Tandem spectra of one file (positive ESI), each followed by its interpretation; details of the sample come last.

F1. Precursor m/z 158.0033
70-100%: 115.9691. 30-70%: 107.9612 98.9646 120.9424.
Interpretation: Ion formula probably C2H9NO3PS+. Estimated probability 0.48. Eluted at 2.2 min.

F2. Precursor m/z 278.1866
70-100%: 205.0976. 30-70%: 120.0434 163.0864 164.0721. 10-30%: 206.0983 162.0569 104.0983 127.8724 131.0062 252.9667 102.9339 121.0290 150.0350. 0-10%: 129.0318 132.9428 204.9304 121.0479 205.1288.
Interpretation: Tentatively N-Acetylprocainamide, CCN(CC)CCNC(=O)c1ccc(NC(C)=O)cc1 (C15H23N3O2, [M+H]+). Estimated probability 0.61. Eluted at 2.8 min.
Fragment ions: 120.0434 C7H6NO+ (loss of C8H18N2O) | 121.0290 C7H5O2+ (loss of C8H19N3) | 163.0864 C9H11N2O+ (loss of C6H13NO) | 164.0721 C9H10NO2+ (loss of C6H14N2) | 205.0976 C11H13N2O2+ (loss of C4H11N)
Possible structures for C15H23N3O2 [M+H]+ (probability): N-Acetylprocainamide, CCN(CC)CCNC(=O)c1ccc(NC(C)=O)cc1 0.61 | not listed 0.39

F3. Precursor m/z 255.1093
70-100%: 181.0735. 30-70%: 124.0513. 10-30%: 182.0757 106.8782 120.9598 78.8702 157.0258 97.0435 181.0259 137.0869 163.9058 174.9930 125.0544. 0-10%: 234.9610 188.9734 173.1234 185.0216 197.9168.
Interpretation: Tentatively dyphylline, Cn1c(=O)c2c(ncn2CC(O)CO)n(C)c1=O (C10H14N4O4, [M+H]+). Estimated probability 0.56. Eluted at 2.8 min.
Fragment ions: 124.0513 C5H6N3O+ (loss of C5H9NO3) | 181.0259 C7H5N2O4+ (loss of C3H10N2)
Possible structures for C10H14N4O4 [M+H]+ (probability): dyphylline, Cn1c(=O)c2c(ncn2CC(O)CO)n(C)c1=O 0.56 | 7-(3,3-dihydroxypropyl)-1,3-dimethylpurine-2,6-dione, Cn1c(=O)c2c(ncn2CCC(O)O)n(C)c1=O 0.07 | 1-(2,3-dihydroxypropyl)-3,7-dimethylpurine-2,6-dione, Cn1cnc2c1c(=O)n(CC(O)CO)c(=O)n2C 0.03 | not listed 0.34

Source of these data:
Instrument: maXis
Run details: extract: methanol; dose: 10 µM; run type: standard
Data set: NIH Pharmacologically Active Library
MassIVE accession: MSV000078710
